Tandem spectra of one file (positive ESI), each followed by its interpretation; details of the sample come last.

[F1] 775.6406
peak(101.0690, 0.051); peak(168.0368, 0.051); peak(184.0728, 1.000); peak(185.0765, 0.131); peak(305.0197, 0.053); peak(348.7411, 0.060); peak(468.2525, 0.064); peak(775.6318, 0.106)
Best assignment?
Lipid PC O-36:1 (C44H88NO7P, [M+H]+); chains and positions are not fixed. What was isolated is the M+1 isotope of that ion.

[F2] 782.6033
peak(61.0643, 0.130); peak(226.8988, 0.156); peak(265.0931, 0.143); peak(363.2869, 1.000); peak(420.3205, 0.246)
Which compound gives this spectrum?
Ion formula probably C45H85NO7P+. Class: Glycerophospholipids.
Peak formulas, by exact mass: m/z 61.0643 C3H9O+; m/z 363.2869 C23H39O3+; m/z 420.3205 C22H47NO4P+

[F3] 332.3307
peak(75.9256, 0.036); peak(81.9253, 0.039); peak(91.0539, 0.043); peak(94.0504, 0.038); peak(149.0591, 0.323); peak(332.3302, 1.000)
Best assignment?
Ion formula probably C23H42N+. This scan alone may not settle the call.

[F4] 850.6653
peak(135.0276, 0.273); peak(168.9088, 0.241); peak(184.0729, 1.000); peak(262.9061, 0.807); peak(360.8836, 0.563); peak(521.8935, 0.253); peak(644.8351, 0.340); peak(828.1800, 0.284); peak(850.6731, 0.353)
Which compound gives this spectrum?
Ion formula probably C48H94NNaO7P+. This ion alone may not settle the call. Much of the strong signal is not assigned to this ion.

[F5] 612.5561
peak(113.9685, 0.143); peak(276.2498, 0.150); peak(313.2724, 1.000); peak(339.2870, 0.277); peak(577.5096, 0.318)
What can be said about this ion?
Likely formula C37H70O5 ([M+NH4]+, ion C37H74NO5+). Class: Glycerolipids. This scan alone may not settle the call.
Peak formulas, by exact mass: m/z 313.2724 C19H37O3+; m/z 339.2870 C21H39O3+

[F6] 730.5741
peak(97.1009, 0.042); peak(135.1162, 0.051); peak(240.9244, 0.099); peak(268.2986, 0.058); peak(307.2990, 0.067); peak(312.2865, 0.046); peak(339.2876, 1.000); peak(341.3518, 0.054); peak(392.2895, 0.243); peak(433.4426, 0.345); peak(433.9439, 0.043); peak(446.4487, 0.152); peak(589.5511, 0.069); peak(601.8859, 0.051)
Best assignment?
A weak lead: PE O-36:2, C41H80NO7P, [M+H]+.
Peak formulas, by exact mass: m/z 97.1009 C7H13+; m/z 135.1162 C10H15+; m/z 268.2986 C18H38N+; m/z 307.2990 C21H39O+; m/z 339.2876 C21H39O3+; m/z 392.2895 C20H43NO4P+; m/z 589.5511 C39H73O3+

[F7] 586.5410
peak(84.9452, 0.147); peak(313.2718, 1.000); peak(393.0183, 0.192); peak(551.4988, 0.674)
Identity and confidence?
Ion formula probably C35H72NO5+.

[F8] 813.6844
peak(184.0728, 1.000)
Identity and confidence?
Likely formula C47H93N2O6P ([M+H]+, ion C47H94N2O6P+). Class: Sphingolipids.
Peak formulas, by exact mass: m/z 184.0728 C5H15NO4P+

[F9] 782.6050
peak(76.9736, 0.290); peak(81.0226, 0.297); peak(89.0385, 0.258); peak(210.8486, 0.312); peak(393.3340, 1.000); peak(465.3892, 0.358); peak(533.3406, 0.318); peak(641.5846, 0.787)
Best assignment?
Ion formula probably C45H85NO7P+. Class: Glycerophospholipids.
Peak formulas, by exact mass: m/z 89.0385 C7H5+; m/z 393.3340 C25H45O3+; m/z 641.5846 C43H77O3+

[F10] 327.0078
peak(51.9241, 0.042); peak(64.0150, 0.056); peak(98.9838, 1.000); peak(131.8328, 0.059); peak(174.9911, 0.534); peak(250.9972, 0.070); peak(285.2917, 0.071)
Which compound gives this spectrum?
Ion formula probably C9H19Cl3O4P+.
Possible structures for C9H18Cl3O4P [M+H]+ (probability): Tris(2-chloropropyl) phosphate, CC(Cl)COP(=O)(OCC(C)Cl)OCC(C)Cl 0.38; Tris(1-chloro-2-propyl)phosphate, CC(CCl)OP(=O)(OC(C)CCl)OC(C)CCl 0.17; bis(1-chloropropan-2-yl) 2-chloropropyl phosphate, CC(Cl)COP(=O)(OC(C)CCl)OC(C)CCl 0.06; 1-chloropropan-2-yl bis(2-chloropropyl) phosphate, CC(Cl)COP(=O)(OCC(C)Cl)OC(C)CCl 0.04; Tris(3-chloropropyl) phosphate, O=P(OCCCCl)(OCCCCl)OCCCCl 0.04; none of these 0.31

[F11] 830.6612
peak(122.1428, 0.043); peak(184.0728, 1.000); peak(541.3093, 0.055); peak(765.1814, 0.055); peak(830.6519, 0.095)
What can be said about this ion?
Likely formula C47H92NO8P ([M+H]+, ion C47H93NO8P+). Class: Glycerophospholipids.
Peak formulas, by exact mass: m/z 184.0728 C5H15NO4P+; m/z 830.6519 C47H93NO8P+ precursor

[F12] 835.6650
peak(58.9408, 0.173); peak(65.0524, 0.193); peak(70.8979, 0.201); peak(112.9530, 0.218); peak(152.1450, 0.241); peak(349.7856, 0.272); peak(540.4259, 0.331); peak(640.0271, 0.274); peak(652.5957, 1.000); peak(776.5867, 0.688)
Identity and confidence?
Probably SM 42:2;O2, C47H93N2O6P, as [M+Na]+.

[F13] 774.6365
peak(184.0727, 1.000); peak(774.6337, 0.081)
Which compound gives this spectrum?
Probably PC O-36:1, C44H88NO7P, as [M+H]+.
Peak formulas, by exact mass: m/z 184.0727 C5H15NO4P+; m/z 774.6337 C44H89NO7P+ precursor

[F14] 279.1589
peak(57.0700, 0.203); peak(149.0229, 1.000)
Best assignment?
Tentatively Dibutyl phthalate, CCCCOC(=O)c1ccccc1C(=O)OCCCC or a related isomer (C16H22O4, [M+H]+). Class: Benzene and substituted derivatives.
Peak formulas, by exact mass: m/z 57.0700 C4H9+; m/z 149.0229 C8H5O3+
Possible structures for C16H22O4 [M+H]+ (probability): Dibutyl phthalate, CCCCOC(=O)c1ccccc1C(=O)OCCCC 0.52; Diisobutyl phthalate, CC(C)COC(=O)c1ccccc1C(=O)OCC(C)C 0.15; none of these 0.33

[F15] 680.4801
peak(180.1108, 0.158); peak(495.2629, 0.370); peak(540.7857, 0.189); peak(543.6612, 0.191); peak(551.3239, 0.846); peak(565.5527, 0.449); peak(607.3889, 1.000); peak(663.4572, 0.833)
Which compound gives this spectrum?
Ion formula probably C42H67NO4P+. This spectrum alone may not be enough to confirm it.

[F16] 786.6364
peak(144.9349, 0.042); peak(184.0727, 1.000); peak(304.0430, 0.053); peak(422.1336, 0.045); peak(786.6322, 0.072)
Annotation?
Ion formula probably C45H89NO7P+. Class: Glycerophospholipids.
Peak formulas, by exact mass: m/z 184.0727 C5H15NO4P+; m/z 786.6322 C45H89NO7P+ precursor

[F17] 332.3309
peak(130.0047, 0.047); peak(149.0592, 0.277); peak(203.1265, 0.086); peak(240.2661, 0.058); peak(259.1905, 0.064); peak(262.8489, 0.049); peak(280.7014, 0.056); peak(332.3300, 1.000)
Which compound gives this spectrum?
Ion formula probably C23H42N+. This scan alone may not settle the call.

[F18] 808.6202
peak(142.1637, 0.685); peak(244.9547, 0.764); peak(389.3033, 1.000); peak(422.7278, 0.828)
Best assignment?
Ion formula probably C47H87NO7P+. Much of the strong signal is not assigned to this ion.

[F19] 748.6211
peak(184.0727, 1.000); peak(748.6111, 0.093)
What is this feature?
Probably PC O-34:0, C42H86NO7P, as [M+H]+.
Peak formulas, by exact mass: m/z 184.0727 C5H15NO4P+; m/z 748.6111 C42H87NO7P+ precursor

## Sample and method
Species: Homo sapiens
Instrument: Thermo Q Exactive Orbitrap
Extract: butanol-methanol 1:1
Material: prostate cancer cells
Genotype: empty vector control
Strain: CWR22res
Sample metadata: chromatography: Reversed phase; Acquity CSH C18 (100 x 2.1mm, 1.7um); condition: CWR22res_EV
Study: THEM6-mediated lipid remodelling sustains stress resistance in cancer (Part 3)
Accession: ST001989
